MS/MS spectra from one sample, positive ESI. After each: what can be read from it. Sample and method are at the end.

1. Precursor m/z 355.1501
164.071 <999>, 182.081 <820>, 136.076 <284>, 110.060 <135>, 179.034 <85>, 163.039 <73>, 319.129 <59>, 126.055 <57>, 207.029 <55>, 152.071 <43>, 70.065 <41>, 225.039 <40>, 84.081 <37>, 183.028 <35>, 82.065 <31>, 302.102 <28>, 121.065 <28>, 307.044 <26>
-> Best ion formula, uncertain: C16H23N2O7+. Another ion of the same compound would help confirm this. RT = 7.6 min.
Assigned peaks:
- 70.065 C4H8N+
- 110.060 C6H8NO+
- 126.055 C6H8NO2+
- 136.076 C8H10NO+
- 152.071 C8H10NO2+
- 163.039 C9H7O3+
- 164.071 C9H10NO2+
- 179.034 C9H7O4+
- 182.081 C9H12NO3+
- 207.029 C10H7O5+
- 319.129 C16H19N2O5+ (2 H2O lost)

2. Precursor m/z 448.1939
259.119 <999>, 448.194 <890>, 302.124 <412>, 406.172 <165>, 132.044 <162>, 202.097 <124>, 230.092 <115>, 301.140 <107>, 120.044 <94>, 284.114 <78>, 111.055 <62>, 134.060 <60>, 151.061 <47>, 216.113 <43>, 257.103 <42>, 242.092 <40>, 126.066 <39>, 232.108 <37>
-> Tentatively NC1=NC2NCC(CNc3ccc(C(=O)NC(CCC(=O)O)C(=O)O)cc3)NC2C(=O)N1 (C19H25N7O6, [M+H]+). Class: Carboxylic acids and derivatives. RT = 7.6 min.
Assigned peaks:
- 111.055 C5H7N2O+
- 120.044 C7H6NO+
- 132.044 C8H6NO+
- 134.060 C8H8NO+
- 151.061 C6H7N4O+
- 202.097 C11H12N3O+
- 216.113 C12H14N3O+
- 230.092 C12H12N3O2+
- 242.092 C13H12N3O2+
- 257.103 C13H13N4O2+
- 302.124 C14H16N5O3+
- 406.172 C18H24N5O6+ (CH2N2 lost)
- 448.194 precursor
Structure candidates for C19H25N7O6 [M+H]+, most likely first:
- NC1=NC2NCC(CNc3ccc(C(=O)NC(CCC(=O)O)C(=O)O)cc3)NC2C(=O)N1 (59%)
- other (41%)

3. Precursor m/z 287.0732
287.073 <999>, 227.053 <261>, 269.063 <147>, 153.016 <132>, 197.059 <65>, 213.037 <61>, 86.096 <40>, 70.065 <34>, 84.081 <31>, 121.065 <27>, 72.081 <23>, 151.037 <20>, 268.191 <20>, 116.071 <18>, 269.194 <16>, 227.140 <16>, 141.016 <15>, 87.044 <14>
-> Losses from the precursor: H2O to 269.063, C2H4O2 to 227.053. Small ions: 121.065 C8H9O+, 116.071 C5H10NO2+, 87.044 C4H7O2+, 86.096 C5H12N+, 84.081 C5H10N+, 72.081 C4H10N+, 70.065 C4H8N+. Possible markers: 86.096 (leucine or isoleucine immonium). RT = 7.6 min

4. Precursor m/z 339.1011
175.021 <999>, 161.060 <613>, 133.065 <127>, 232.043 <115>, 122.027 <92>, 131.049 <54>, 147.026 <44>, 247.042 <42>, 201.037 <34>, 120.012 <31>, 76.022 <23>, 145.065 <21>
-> Candidate ion formulas, none certain: C15H19N2O5S+ (100% of fragment height). If right, neutral C15H18N2O5S, [M+H]+. Under C15H19N2O5S+: peaks explained: 247.042 C13H11O3S+, 232.043 C12H10NO2S+, 175.021 C10H7OS+, 161.060 C10H9O2+, 147.026 C9H7S+, 133.065 C9H9O+, 131.049 C9H7O+, 122.027 C3H8NO2S+. RT = 7.7 min

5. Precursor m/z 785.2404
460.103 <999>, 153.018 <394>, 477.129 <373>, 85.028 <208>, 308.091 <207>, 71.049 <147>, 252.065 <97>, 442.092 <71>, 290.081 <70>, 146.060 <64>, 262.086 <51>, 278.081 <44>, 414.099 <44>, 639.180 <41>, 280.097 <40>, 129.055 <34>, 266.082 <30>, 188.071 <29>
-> Small ions: 85.028 C4H5O2+, 71.049 C4H7O+. RT = 7.7 min

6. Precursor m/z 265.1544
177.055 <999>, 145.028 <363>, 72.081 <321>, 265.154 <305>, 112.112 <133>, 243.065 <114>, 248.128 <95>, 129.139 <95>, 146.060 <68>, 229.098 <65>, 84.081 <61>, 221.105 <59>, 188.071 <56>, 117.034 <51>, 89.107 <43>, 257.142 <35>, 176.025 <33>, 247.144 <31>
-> Likely Feruloylputrescine, COc1cc(C=CC(=O)NCCCCN)ccc1O (C14H20N2O3, [M+H]+). Class: Cinnamic acids and derivatives. RT = 7.7 min.
Assigned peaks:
- 72.081 C4H10N+ (piece *CCCCN)
- 84.081 C5H10N+
- 89.107 C4H13N2+ (piece *NCCCCN)
- 112.112 C7H14N+
- 117.034 C8H5O+
- 129.139 C7H17N2+
- 145.028 C9H5O2+
- 146.060 C9H8NO+
- 177.055 C10H9O3+ feruloyl acylium
- 188.071 C11H10NO2+ (C3H11NO lost)
- 248.128 C14H18NO3+ (NH3 lost)
- 265.154 precursor
Structure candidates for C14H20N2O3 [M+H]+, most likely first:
- Feruloylputrescine, COc1cc(C=CC(=O)NCCCCN)ccc1O (86%)
- other (14%)

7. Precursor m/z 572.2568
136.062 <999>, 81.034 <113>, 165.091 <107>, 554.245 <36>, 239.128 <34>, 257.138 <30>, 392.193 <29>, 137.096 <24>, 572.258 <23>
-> Candidate ion formulas, none certain: C24H38N5O11+ (100% of fragment height). Small ions: 136.062 C5H6N5+, 81.034 C5H5O+. Possible markers: 136.062 (protonated adenine). RT = 7.7 min

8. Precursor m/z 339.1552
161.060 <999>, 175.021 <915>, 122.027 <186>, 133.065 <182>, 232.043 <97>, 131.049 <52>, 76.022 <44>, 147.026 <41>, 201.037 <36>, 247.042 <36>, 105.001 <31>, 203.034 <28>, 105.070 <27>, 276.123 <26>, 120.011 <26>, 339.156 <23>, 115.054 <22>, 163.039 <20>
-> Likely formula C16H22N2O6 ([M+H]+, ion C16H23N2O6+). A better scan would help confirm this. RT = 7.7 min.
Assigned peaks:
- 131.049 C9H7O+
- 133.065 C9H9O+
- 161.060 C10H9O2+
- 339.156 precursor

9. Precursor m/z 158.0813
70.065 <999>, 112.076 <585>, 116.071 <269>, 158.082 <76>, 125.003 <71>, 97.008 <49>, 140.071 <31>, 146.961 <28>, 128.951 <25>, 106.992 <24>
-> Likely N-acetylproline, CC(=O)N1CCCC1C(=O)O (C7H11NO3, [M+H]+). RT = 7.7 min.
Assigned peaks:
- 70.065 C4H8N+ pyrrolinium (proline/pyrrolidine immonium)
- 112.076 C6H10NO+ (CH2O2 lost)
- 116.071 C5H10NO2+ (C2H2O lost)
- 158.082 precursor
Structure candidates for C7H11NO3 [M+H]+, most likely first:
- N-acetylproline, CC(=O)N1CCCC1C(=O)O (78%)
- 2-acetamidopent-4-enoic acid, C=CCC(NC(C)=O)C(=O)O (3%)
- other (19%)

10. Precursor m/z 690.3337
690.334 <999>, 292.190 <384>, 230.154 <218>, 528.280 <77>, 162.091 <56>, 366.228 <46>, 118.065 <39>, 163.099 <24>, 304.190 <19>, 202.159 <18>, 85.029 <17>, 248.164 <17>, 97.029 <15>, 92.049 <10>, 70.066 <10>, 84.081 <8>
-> Candidate ion formulas, none certain: C32H52NO15+ (100% of fragment height). Under C32H52NO15+: main product ions: 528.280 C26H42NO10+, 366.228 C20H32NO5+, 304.190 C18H26NO3+, 292.190 C17H26NO3+, 248.164 C15H22NO2+, 230.154 C15H20NO+, 202.159 C14H20N+, 162.091 C10H12NO+, 85.029 C4H5O2+. Losses from the precursor: C6H10O5 to 528.280, C12H20O10 to 366.228. RT = 7.9 min

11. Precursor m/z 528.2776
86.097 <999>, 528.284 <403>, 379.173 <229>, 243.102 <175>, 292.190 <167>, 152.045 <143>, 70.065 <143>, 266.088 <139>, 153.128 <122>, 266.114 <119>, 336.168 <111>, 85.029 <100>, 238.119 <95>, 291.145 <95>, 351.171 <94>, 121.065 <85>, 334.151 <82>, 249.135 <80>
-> Best ion formula, uncertain: C26H42NO10+. A better scan would help confirm this. RT = 7.9 min.
Assigned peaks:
- 70.065 C4H8N+
- 85.029 C4H5O2+
- 86.097 C5H12N+
- 121.065 C8H9O+
- 153.128 C10H17O+
- 243.102 C15H15O3+
- 266.088 C9H16NO8+
- 266.114 C14H18O5+•
- 291.145 C13H23O7+
- 292.190 C17H26NO3+
- 334.151 C14H24NO8+
- 528.284 precursor

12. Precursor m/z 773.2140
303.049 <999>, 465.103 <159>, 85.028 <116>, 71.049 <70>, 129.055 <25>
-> Likely formula C33H40O21 ([M+H]+, ion C33H41O21+). Class: Flavonoids. RT = 7.9 min.
Assigned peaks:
- 71.049 C4H7O+
- 85.028 C4H5O2+
- 303.049 C15H11O7+
- 465.103 C21H21O12+
Structure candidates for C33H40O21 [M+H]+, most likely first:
- CC1OC(OC2C(Oc3c(-c4ccc(O)c(O)c4)oc4cc(OC5OC(CO)C(O)C(O)C5O)cc(O)c4c3=O)OC(CO)C(O)C2O)C(O)C(O)C1O (8%)
- CC1OC(OCC2OC(Oc3c(-c4ccc(O)cc4)oc4cc(O)c(OC5OC(CO)C(O)C(O)C5O)c(O)c4c3=O)C(O)C(O)C2O)C(O)C(O)C1O (4%)
- CC1OC(OCC2OC(Oc3cc(O)c4c(=O)c(OC5OC(CO)C(O)C(O)C5O)c(-c5ccc(O)c(O)c5)oc4c3)C(O)C(O)C2O)C(O)C(O)C1O (3%)
- other (85%)

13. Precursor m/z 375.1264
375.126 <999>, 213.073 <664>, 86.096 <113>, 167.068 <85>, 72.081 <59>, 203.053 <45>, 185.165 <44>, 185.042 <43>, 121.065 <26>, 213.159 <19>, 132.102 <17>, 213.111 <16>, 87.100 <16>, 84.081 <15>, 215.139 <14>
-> Losses from the precursor: C6H10O5 to 213.073. Small ions: 86.096 C5H12N+, 72.081 C4H10N+. Possible markers: 86.096 (leucine or isoleucine immonium). RT = 8.0 min

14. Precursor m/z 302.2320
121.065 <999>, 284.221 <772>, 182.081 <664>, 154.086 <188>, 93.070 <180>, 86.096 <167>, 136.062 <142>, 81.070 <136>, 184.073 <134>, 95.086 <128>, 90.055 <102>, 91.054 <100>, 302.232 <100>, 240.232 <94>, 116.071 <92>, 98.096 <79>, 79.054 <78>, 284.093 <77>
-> Best ion formula, uncertain: C16H32NO4+. RT = 8.0 min.
Assigned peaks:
- 79.054 C6H7+
- 81.070 C6H9+
- 86.096 C5H12N+
- 90.055 C3H8NO2+
- 91.054 C7H7+
- 93.070 C7H9+
- 95.086 C7H11+
- 98.096 C6H12N+
- 116.071 C5H10NO2+
- 121.065 C8H9O+
- 154.086 C8H12NO2+
- 240.232 C15H30NO+ (CH2O3 lost)
- 284.221 C16H30NO3+ (H2O lost)
- 302.232 precursor

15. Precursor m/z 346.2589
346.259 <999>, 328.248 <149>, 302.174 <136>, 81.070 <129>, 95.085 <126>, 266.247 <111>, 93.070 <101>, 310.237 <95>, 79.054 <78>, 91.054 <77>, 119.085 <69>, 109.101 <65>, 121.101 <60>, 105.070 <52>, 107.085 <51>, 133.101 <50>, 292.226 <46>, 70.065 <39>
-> Likely formula C18H35NO5 ([M+H]+, ion C18H36NO5+). RT = 8.0 min.
Assigned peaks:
- 70.065 C4H8N+
- 79.054 C6H7+
- 81.070 C6H9+
- 91.054 C7H7+
- 93.070 C7H9+
- 95.085 C7H11+
- 105.070 C8H9+
- 107.085 C8H11+
- 109.101 C8H13+
- 119.085 C9H11+
- 121.101 C9H13+
- 133.101 C10H13+
- 266.247 C17H32NO+ (CH4O4 lost)
- 292.226 C18H30NO2+ (3 H2O lost)
- 310.237 C18H32NO3+ (2 H2O lost)
- 328.248 C18H34NO4+ (H2O lost)
- 346.259 precursor
Structure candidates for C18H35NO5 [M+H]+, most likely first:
- CC1NC(CCC(O)CCCCCCC(O)CC(=O)O)CCC1O (14%)
- other (86%)

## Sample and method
Source: Solanum lycopersicum
Instrument: Q Exactive
Preparation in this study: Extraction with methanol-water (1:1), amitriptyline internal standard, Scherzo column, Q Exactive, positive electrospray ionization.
Material: Leaves
Extract: methanol-water (1:1)
Method: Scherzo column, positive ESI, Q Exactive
Study: Tomato Endophyte Positive Mode
MassIVE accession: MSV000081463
